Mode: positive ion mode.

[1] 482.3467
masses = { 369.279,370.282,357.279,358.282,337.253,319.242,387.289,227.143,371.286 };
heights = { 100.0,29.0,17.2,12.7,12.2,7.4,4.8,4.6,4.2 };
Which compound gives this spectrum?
Tentatively COC(=O)CCC(C)C1CCC2C3C(O)CC4CC(OC(C)=O)CCC4(C)C3CC(O)C12C or a related isomer (C27H44O6, [M+NH4]+). Retention 884 s.
Annotated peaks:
  m/z 369.279 C25H37O2+
  m/z 357.279 C24H37O2+
  m/z 337.253 C24H33O+
  m/z 319.242 C24H31+
  m/z 227.143 C16H19O+
Possible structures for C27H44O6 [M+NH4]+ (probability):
  15% COC(=O)CCC(C)C1CCC2C3C(O)CC4CC(OC(C)=O)CCC4(C)C3CC(O)C12C
  11% COC(=O)CCC(C)C1CCC2C3C(OC(C)=O)CC4CC(O)CCC4(C)C3CC(O)C12C
  74% none of these

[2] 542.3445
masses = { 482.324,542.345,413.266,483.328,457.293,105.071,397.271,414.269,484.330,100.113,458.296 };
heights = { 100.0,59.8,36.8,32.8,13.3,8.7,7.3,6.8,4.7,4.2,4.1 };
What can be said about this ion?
Likely formula C30H49NO6 ([M+Na]+, ion C30H49NNaO6+). Retention 886 s.
Annotated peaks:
  m/z 542.345 C30H49NNaO6+ (precursor)
  m/z 482.324 C28H45NNaO4+
  m/z 457.293 C26H42NaO5+
  m/z 413.266 C24H38NaO4+
  m/z 397.271 C24H38NaO3+
  m/z 105.071 C8H9+
  m/z 100.113 C6H14N+
Possible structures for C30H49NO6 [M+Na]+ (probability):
  5% CCOC(=O)NCCC(C)C1CCC2C3C(OC(C)=O)CC4CC(OC(C)=O)CCC4(C)C3CCC12C
  4% COC(=O)CCC(C)C1CCC2C3C(OC(C)=O)CC4CC(O)CCC4(C)C3C(NC(C)C)C(=O)C12C
  3% CC(=O)OC1CCC2(C)C(C1)CC(O)C1C2CCC2(C)C(C(C)CCC(=O)NCCCC(=O)O)CCC12 (in silico)
  88% none of these

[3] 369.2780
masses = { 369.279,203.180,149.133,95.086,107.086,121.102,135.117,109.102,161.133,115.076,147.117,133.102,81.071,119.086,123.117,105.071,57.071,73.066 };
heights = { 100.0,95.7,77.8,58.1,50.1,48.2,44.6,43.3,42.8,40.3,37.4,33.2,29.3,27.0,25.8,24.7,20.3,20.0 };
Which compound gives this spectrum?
Best ion formula, uncertain: C25H37O2+. Retention 886 s.
Annotated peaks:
  m/z 369.279 C25H37O2+ (precursor)
  m/z 203.180 C15H23+
  m/z 161.133 C12H17+
  m/z 149.133 C11H17+
  m/z 147.117 C11H15+
  m/z 135.117 C10H15+
  m/z 133.102 C10H13+
  m/z 123.117 C9H15+
  m/z 121.102 C9H13+
  m/z 119.086 C9H11+
  m/z 115.076 C6H11O2+
  m/z 109.102 C8H13+
  m/z 107.086 C8H11+
  m/z 105.071 C8H9+
  m/z 95.086 C7H11+
  m/z 81.071 C6H9+
  m/z 73.066 C4H9O+
  m/z 57.071 C4H9+

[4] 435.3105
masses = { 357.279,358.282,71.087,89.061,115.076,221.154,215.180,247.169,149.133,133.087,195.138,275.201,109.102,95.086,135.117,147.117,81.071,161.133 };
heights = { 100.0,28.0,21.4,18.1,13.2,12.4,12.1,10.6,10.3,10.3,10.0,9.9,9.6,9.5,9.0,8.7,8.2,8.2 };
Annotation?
Tentatively CC(=O)OC1CCC2(C)C(CCC3C2CC(O)C2(C)C(C(C)CCC(=O)O)CCC32)C1 or a related isomer (C26H42O5, [M+H]+). Class: Steroids and steroid derivatives. Retention 887 s.
Annotated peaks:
  m/z 357.279 C24H37O2+
  m/z 275.201 C18H27O2+
  m/z 247.169 C16H23O2+
  m/z 221.154 C14H21O2+
  m/z 215.180 C16H23+
  m/z 195.138 C12H19O2+
  m/z 161.133 C12H17+
  m/z 149.133 C11H17+
  m/z 147.117 C11H15+
  m/z 135.117 C10H15+
  m/z 115.076 C6H11O2+
  m/z 109.102 C8H13+
  m/z 95.086 C7H11+
  m/z 81.071 C6H9+
  m/z 71.087 C5H11+
Possible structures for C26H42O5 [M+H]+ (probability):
  10% CC(=O)OC1CCC2(C)C(CCC3C2CC(O)C2(C)C(C(C)CCC(=O)O)CCC32)C1
  5% CC(=O)OC1CC2CC(O)CCC2(C)C2CCC3(C)C(C(C)CCC(=O)O)CCC3C12
  85% none of these

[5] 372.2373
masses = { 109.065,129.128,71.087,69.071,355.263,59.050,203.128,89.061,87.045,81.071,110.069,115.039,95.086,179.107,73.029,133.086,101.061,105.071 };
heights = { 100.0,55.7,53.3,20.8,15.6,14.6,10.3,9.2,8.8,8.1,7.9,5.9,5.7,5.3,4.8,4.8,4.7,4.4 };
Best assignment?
Likely formula C19H30O6 ([M+NH4]+, ion C19H34NO6+). Retention 888 s.
Annotated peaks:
  m/z 203.128 C10H19O4+
  m/z 179.107 C11H15O2+
  m/z 133.086 C6H13O3+
  m/z 129.128 C8H17O+
  m/z 115.039 C5H7O3+
  m/z 109.065 C7H9O+
  m/z 105.071 C8H9+
  m/z 101.061 C5H9O2+
  m/z 95.086 C7H11+
  m/z 89.061 C4H9O2+
  m/z 87.045 C4H7O2+
  m/z 81.071 C6H9+
  m/z 73.029 C3H5O2+
  m/z 71.087 C5H11+
  m/z 69.071 C5H9+
  m/z 59.050 C3H7O+

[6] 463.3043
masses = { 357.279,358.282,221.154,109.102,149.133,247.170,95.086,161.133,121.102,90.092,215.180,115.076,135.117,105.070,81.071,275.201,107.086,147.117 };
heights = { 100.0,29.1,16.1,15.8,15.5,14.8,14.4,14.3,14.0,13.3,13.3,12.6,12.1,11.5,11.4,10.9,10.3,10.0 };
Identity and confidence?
Best ion formula, uncertain: C27H43O6+. Retention 889 s.
Annotated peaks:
  m/z 357.279 C24H37O2+
  m/z 275.201 C18H27O2+
  m/z 247.170 C16H23O2+
  m/z 221.154 C14H21O2+
  m/z 215.180 C16H23+
  m/z 161.133 C12H17+
  m/z 149.133 C11H17+
  m/z 147.117 C11H15+
  m/z 135.117 C10H15+
  m/z 121.102 C9H13+
  m/z 115.076 C6H11O2+
  m/z 109.102 C8H13+
  m/z 107.086 C8H11+
  m/z 105.070 C8H9+
  m/z 95.086 C7H11+
  m/z 81.071 C6H9+

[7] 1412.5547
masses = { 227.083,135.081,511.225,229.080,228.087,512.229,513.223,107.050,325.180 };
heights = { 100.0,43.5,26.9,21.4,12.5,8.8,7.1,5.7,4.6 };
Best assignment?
By mass alone: 135.081 C9H11O+, 107.050 C7H7O+. Retention 890 s.

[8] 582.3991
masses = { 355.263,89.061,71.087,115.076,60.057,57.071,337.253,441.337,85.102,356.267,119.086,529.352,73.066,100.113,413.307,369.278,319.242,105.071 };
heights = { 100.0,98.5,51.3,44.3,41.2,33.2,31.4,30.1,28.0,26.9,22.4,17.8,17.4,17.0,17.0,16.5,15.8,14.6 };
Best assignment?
By mass alone: 119.086 C9H11+, 105.071 C8H9+, 100.113 C6H14N+, 89.061 C4H9O2+, 85.102 C6H13+, 73.066 C4H9O+, 71.087 C5H11+. Retention 891 s.

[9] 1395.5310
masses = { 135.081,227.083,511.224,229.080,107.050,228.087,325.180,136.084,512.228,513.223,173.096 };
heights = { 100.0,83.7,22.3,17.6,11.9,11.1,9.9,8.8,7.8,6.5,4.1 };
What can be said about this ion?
By mass alone: 135.081 C9H11O+, 107.050 C7H7O+. Retention 892 s.

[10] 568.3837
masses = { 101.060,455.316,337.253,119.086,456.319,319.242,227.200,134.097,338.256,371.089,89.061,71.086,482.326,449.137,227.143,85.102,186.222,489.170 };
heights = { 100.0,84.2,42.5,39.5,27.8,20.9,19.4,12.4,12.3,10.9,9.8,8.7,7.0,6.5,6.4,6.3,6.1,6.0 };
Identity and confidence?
Best ion formula, uncertain: C31H54NO8+. Retention 892 s.
Annotated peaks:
  m/z 455.316 C29H43O4+
  m/z 227.200 C14H27O2+
  m/z 227.143 C16H19O+
  m/z 186.222 C12H28N+
  m/z 119.086 C9H11+
  m/z 101.060 C5H9O2+
  m/z 85.102 C6H13+
  m/z 71.086 C5H11+

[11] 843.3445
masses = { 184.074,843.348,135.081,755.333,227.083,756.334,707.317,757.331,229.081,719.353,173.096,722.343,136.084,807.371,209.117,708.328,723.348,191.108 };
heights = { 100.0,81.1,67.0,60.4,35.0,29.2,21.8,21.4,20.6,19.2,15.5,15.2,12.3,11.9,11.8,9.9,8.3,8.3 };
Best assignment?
Mass differences fit HCl to 807.371. Retention 895 s.

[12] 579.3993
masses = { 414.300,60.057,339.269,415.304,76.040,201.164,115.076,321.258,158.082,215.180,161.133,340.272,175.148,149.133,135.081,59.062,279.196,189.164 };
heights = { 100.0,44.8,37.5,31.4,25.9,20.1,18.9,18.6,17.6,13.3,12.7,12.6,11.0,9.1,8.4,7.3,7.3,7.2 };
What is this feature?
Likely formula C32H51NO7 ([M+NH4]+, ion C32H55N2O7+). Retention 895 s.
Annotated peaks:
  m/z 414.300 C26H40NO3+
  m/z 339.269 C24H35O+
  m/z 279.196 C17H27O3+
  m/z 215.180 C16H23+
  m/z 201.164 C15H21+
  m/z 189.164 C14H21+
  m/z 175.148 C13H19+
  m/z 161.133 C12H17+
  m/z 158.082 C7H12NO3+
  m/z 149.133 C11H17+
  m/z 135.081 C9H11O+
  m/z 115.076 C6H11O2+
  m/z 76.040 C2H6NO2+

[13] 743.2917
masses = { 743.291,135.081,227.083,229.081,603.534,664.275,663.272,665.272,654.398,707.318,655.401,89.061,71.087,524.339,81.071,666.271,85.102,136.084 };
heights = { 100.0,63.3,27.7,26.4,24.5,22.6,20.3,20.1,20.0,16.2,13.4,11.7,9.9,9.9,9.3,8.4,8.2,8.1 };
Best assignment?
Mass differences fit HCl to 707.318. By mass alone: 135.081 C9H11O+, 89.061 C4H9O2+, 85.102 C6H13+, 81.071 C6H9+, 71.087 C5H11+. Retention 896 s.

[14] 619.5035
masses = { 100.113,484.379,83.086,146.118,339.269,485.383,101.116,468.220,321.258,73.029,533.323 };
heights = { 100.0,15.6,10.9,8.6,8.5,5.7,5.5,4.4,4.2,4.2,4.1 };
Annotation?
By mass alone: 100.113 C6H14N+, 83.086 C6H11+. Retention 896 s.

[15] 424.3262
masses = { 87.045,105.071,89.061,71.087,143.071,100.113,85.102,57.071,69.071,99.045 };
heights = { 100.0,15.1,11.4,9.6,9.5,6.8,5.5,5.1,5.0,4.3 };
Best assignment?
Best ion formula, uncertain: C21H46NO7+. Retention 898 s.
Annotated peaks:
  m/z 105.071 C8H9+
  m/z 99.045 C5H7O2+
  m/z 89.061 C4H9O2+
  m/z 87.045 C4H7O2+
  m/z 85.102 C6H13+
  m/z 71.087 C5H11+
  m/z 69.071 C5H9+
  m/z 57.071 C4H9+

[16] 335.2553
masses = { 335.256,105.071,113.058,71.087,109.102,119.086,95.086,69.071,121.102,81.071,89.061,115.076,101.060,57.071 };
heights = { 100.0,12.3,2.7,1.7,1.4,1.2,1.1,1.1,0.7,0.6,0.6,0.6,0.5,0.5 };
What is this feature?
By mass alone: 121.102 C9H13+, 119.086 C9H11+, 109.102 C8H13+, 105.071 C8H9+, 95.086 C7H11+, 71.087 C5H11+, 69.071 C5H9+. Ranked ion formulas (unconfirmed): C19H36NaO3+ 0.23. Retention 898 s.

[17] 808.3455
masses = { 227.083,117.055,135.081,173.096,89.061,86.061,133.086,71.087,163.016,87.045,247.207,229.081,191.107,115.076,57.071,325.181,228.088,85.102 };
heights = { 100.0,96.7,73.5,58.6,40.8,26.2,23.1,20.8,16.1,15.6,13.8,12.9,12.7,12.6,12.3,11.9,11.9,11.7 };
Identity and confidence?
By mass alone: 135.081 C9H11O+, 117.055 C5H9O3+, 115.076 C6H11O2+, 89.061 C4H9O2+, 87.045 C4H7O2+, 86.061 C4H8NO+, 85.102 C6H13+, 71.087 C5H11+. Retention 899 s.

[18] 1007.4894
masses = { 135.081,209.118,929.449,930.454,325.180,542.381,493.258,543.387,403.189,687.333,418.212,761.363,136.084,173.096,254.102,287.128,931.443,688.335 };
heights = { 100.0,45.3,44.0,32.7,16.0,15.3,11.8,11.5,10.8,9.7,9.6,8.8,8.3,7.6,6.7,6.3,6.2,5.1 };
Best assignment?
Mass differences fit C6H6 to 929.449. By mass alone: 135.081 C9H11O+. Retention 900 s.

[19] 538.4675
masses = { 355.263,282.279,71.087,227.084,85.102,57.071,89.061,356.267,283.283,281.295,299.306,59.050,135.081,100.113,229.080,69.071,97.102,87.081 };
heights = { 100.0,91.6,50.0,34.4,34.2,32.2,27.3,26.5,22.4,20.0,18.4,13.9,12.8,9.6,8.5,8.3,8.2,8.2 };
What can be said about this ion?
Ion formula C29H64NO7+; adduct and structure open. Retention 900 s.
Annotated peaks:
  m/z 282.279 C18H36NO+
  m/z 135.081 C9H11O+
  m/z 97.102 C7H13+
  m/z 87.081 C5H11O+
  m/z 85.102 C6H13+
  m/z 71.087 C5H11+
  m/z 69.071 C5H9+
  m/z 59.050 C3H7O+
  m/z 57.071 C4H9+

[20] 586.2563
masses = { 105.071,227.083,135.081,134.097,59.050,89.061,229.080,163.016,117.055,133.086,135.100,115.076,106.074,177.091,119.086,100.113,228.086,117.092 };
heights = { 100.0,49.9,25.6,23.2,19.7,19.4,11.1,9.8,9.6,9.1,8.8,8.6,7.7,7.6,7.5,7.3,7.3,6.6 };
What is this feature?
By mass alone: 134.097 C9H12N+, 119.086 C9H11+, 117.092 C6H13O2+, 117.055 C5H9O3+, 105.071 C8H9+, 100.113 C6H14N+, 89.061 C4H9O2+, 59.050 C3H7O+. Retention 901 s.

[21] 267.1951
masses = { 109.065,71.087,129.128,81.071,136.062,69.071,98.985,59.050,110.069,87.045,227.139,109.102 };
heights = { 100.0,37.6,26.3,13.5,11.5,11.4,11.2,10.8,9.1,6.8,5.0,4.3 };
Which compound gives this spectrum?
Likely formula C16H26O3 ([M+H]+, ion C16H27O3+). Retention 901 s.
Annotated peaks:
  m/z 129.128 C8H17O+
  m/z 109.102 C8H13+
  m/z 109.065 C7H9O+
  m/z 87.045 C4H7O2+
  m/z 81.071 C6H9+
  m/z 71.087 C5H11+
  m/z 69.071 C5H9+
  m/z 59.050 C3H7O+

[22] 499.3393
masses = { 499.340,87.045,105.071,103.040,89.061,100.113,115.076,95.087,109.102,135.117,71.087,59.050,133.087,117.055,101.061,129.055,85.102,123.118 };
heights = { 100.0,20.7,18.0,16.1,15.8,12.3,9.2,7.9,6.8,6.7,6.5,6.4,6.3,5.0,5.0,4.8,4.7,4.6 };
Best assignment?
Likely formula C29H48O5 ([M+Na]+, ion C29H48NaO5+). This ion alone may not settle the call. Retention 904 s.
Annotated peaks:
  m/z 499.340 C29H48NaO5+ (precursor)
  m/z 135.117 C10H15+
  m/z 129.055 C6H9O3+
  m/z 123.118 C9H15+
  m/z 117.055 C5H9O3+
  m/z 115.076 C6H11O2+
  m/z 109.102 C8H13+
  m/z 105.071 C8H9+
  m/z 103.040 C4H7O3+
  m/z 101.061 C5H9O2+
  m/z 95.087 C7H11+
  m/z 87.045 C4H7O2+
  m/z 85.102 C6H13+
  m/z 71.087 C5H11+
  m/z 59.050 C3H7O+

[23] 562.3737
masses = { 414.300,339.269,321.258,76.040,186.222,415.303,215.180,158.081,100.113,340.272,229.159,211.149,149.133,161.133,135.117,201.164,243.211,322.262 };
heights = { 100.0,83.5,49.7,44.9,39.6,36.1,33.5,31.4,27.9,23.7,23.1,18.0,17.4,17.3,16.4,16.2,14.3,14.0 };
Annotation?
Likely formula C32H51NO7 ([M+H]+, ion C32H52NO7+). Retention 904 s.
Annotated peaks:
  m/z 414.300 C26H40NO3+
  m/z 339.269 C24H35O+
  m/z 321.258 C24H33+
  m/z 243.211 C18H27+
  m/z 229.159 C16H21O+
  m/z 215.180 C16H23+
  m/z 211.149 C16H19+
  m/z 201.164 C15H21+
  m/z 186.222 C12H28N+
  m/z 161.133 C12H17+
  m/z 158.081 C7H12NO3+
  m/z 149.133 C11H17+
  m/z 135.117 C10H15+
  m/z 100.113 C6H14N+
  m/z 76.040 C2H6NO2+

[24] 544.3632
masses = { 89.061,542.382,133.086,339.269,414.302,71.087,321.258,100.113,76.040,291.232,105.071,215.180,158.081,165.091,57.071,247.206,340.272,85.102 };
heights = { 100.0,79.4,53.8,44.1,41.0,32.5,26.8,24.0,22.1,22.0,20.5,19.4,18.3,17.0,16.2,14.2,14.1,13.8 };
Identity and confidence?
Likely formula C32H49NO6 ([M+H]+, ion C32H50NO6+). Retention 906 s.
Annotated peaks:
  m/z 414.302 C26H40NO3+
  m/z 339.269 C24H35O+
  m/z 321.258 C24H33+
  m/z 291.232 C19H31O2+
  m/z 247.206 C17H27O+
  m/z 215.180 C16H23+
  m/z 165.091 C10H13O2+
  m/z 158.081 C7H12NO3+
  m/z 105.071 C8H9+
  m/z 100.113 C6H14N+
  m/z 85.102 C6H13+
  m/z 76.040 C2H6NO2+
  m/z 71.087 C5H11+
  m/z 57.071 C4H9+

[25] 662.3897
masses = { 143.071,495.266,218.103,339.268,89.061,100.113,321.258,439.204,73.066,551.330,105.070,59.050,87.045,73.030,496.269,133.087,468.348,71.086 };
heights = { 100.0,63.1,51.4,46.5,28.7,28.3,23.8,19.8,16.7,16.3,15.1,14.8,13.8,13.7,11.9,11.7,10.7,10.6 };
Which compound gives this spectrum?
By mass alone: 133.087 C6H13O3+, 105.070 C8H9+, 100.113 C6H14N+, 89.061 C4H9O2+, 87.045 C4H7O2+, 73.066 C4H9O+, 73.030 C3H5O2+, 71.086 C5H11+. Retention 907 s.

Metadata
Sample origin: Fusarium fujikuroi
Mass spectrometer: Q Exactive
Treatment: unconditioned medium control
Material: culture extract
Medium: high-nitrogen ICI medium (60 mM NH4NO3)
Dataset: Fusarium
